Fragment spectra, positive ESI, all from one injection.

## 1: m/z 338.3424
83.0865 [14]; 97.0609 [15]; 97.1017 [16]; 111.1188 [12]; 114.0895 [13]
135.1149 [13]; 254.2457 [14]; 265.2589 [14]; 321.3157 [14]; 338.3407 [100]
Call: Probably FA 22:1 amide, C22H43NO, as [M+H]+. Elutes at 464 s.

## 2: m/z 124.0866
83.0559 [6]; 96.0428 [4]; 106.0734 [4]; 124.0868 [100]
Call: Likely formula C6H9N3 ([M+H]+, ion C6H10N3+). Elutes at 467 s.

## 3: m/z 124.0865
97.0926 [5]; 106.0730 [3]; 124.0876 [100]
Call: Best ion formula, uncertain: C6H10N3+. A better scan would help confirm this. Elutes at 473 s.

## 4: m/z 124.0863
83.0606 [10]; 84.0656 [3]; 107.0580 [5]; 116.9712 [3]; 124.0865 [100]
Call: Ion formula C6H10N3+; adduct and structure open. A better scan would help confirm this. Elutes at 474 s.

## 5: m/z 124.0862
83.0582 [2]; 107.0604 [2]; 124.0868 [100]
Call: Ion formula C6H10N3+; adduct and structure open. A better scan would help confirm this. Elutes at 484 s.

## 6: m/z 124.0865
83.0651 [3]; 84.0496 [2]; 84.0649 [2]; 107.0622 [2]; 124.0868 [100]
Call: Likely formula C6H9N3 ([M+H]+, ion C6H10N3+). Elutes at 486 s.

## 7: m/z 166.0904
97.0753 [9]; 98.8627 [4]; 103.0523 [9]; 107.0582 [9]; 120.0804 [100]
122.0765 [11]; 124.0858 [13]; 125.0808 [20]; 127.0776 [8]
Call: Unknown. Elutes at 487 s.

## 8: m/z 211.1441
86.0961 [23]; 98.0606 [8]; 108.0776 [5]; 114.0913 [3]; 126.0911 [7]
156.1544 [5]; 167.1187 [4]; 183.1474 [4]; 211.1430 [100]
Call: [M+H]+ of C11H18N2O2; probably Cyclo(proline-leucine), CC(C)CC1NC(=O)C2CCCN2C1=O or a near isomer. Class: Carboxylic acids and derivatives. Elutes at 488 s.
Possible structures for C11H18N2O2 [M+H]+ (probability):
- 74% Cyclo(proline-leucine), CC(C)CC1NC(=O)C2CCCN2C1=O
- 26% something else
Peak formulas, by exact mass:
- 211.1430 precursor
- 183.1474 C10H19N2O+
- 126.0911 C7H12NO+
- 114.0913 C6H12NO+
- 98.0606 C5H8NO+
- 86.0961 C5H12N+

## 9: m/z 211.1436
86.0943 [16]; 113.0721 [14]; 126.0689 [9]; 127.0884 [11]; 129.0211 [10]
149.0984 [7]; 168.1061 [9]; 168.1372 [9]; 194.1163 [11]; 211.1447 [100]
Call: Likely formula C11H18N2O2 ([M+H]+, ion C11H19N2O2+). Elutes at 490 s.

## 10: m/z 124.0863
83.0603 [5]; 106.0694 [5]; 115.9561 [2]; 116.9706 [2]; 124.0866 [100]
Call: Best ion formula, uncertain: C6H10N3+. Elutes at 490 s.

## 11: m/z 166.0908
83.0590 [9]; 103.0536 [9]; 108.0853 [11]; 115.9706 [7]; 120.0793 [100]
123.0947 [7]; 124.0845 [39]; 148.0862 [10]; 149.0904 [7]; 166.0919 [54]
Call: No annotation. Elutes at 520 s.

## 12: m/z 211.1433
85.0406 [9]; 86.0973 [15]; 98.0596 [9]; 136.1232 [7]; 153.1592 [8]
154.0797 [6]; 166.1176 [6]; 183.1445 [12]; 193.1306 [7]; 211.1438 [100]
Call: Likely formula C11H18N2O2 ([M+H]+, ion C11H19N2O2+). Elutes at 524 s.

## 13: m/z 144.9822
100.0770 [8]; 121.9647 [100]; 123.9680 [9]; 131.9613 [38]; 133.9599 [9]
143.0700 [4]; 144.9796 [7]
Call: Likely inorganic or metal-containing ion. Elutes at 553 s.

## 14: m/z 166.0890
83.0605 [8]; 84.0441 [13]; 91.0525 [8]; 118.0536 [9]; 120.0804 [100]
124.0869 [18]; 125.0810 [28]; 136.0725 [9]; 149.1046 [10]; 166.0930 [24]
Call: No confident match or formula. Elutes at 553 s.

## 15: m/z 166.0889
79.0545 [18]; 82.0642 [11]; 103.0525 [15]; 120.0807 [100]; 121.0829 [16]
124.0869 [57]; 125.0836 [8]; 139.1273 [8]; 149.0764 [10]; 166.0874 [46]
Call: Likely formula C9H11NO2 ([M+H]+, ion C9H12NO2+). Elutes at 554 s.
Peak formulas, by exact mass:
- 166.0874 precursor
- 120.0807 C8H10N+
- 82.0642 C5H8N+
- 79.0545 C6H7+

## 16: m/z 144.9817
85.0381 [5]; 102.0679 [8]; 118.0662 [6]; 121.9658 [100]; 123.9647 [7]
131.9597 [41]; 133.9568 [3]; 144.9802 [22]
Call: Likely inorganic or metal-containing ion. Elutes at 555 s.

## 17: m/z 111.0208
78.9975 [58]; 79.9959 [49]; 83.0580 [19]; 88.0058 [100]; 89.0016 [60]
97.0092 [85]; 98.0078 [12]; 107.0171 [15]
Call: Ion formula C2H8O3P+; adduct and structure open. A better scan would help confirm this. Some main peaks are unassigned, so the spectrum may be mixed. Elutes at 558 s.

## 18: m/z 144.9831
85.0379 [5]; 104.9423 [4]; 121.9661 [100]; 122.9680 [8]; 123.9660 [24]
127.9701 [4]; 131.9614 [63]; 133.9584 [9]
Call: Best ion formula, uncertain: C5H2N2NaS+. A better scan would help confirm this. Some main peaks are unassigned, so the spectrum may be mixed. Elutes at 587 s.

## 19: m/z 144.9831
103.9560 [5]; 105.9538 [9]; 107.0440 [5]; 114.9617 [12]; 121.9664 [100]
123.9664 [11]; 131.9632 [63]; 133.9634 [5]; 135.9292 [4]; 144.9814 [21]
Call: Likely inorganic or metal-containing ion. Elutes at 588 s.

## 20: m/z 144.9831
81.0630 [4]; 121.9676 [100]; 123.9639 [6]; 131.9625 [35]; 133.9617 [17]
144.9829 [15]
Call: Best ion formula, uncertain: C5H2N2NaS+. A better scan would help confirm this. Some main peaks are unassigned, so the spectrum may be mixed. Elutes at 588 s.

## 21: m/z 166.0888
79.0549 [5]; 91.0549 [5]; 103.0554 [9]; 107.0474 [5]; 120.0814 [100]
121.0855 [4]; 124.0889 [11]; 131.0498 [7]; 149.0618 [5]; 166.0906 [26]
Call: Best ion formula, uncertain: C6H16NO2S+. A better scan would help confirm this. Elutes at 591 s.

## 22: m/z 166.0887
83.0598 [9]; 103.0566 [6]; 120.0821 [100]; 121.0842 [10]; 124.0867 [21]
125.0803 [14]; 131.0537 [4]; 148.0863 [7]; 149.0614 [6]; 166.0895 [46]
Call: Best ion formula, uncertain: C6H16NO2S+. A better scan would help confirm this. Elutes at 591 s.

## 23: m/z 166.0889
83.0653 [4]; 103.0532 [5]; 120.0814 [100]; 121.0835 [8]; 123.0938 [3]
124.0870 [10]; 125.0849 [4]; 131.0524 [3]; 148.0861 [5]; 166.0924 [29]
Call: Best ion formula, uncertain: C6H16NO2S+. A better scan would help confirm this. Elutes at 592 s.

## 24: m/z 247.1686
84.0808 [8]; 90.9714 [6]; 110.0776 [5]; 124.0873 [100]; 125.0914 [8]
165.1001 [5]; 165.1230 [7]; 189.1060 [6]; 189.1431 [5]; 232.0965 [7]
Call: Ion formula C12H19N6+; adduct and structure open. A better scan would help confirm this. Elutes at 596 s.
Peak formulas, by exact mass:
- 124.0873 C6H10N3+
- 84.0808 C5H10N+

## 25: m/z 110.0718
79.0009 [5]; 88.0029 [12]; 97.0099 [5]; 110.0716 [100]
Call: Best ion formula, uncertain: C5H8N3+. A better scan would help confirm this. Elutes at 597 s.

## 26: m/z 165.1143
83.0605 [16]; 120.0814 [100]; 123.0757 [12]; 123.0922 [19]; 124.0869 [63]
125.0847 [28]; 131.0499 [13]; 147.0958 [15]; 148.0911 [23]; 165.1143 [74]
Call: Ion formula C8H13N4+; adduct and structure open. Elutes at 598 s.

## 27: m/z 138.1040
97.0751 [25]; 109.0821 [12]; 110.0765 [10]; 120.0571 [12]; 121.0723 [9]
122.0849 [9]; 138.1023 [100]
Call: Best ion formula, uncertain: C7H12N3+. Elutes at 599 s.

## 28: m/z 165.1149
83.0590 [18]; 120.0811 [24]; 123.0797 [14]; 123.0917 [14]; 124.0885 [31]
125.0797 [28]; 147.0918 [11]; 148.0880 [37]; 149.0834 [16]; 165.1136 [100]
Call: Neutral losses: NH3 to 148.0880. Low-mass fragments fit 123.0917 C7H11N2+, 120.0811 C8H10N+. Possible markers: 120.0811 (phenylalanine immonium). Elutes at 599 s.

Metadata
Source given for the study: Homo sapiens
Instrument: maXis
Strain: Streptococcus sp. AS20
Material: culture supernatant
Medium: tryptic soy broth
Method: C18 reverse phase, positive ESI, maXis Impact HD
Setting: aerobic
Extract: SPE, 100% methanol elution
Project: HMP cultures full set
MassIVE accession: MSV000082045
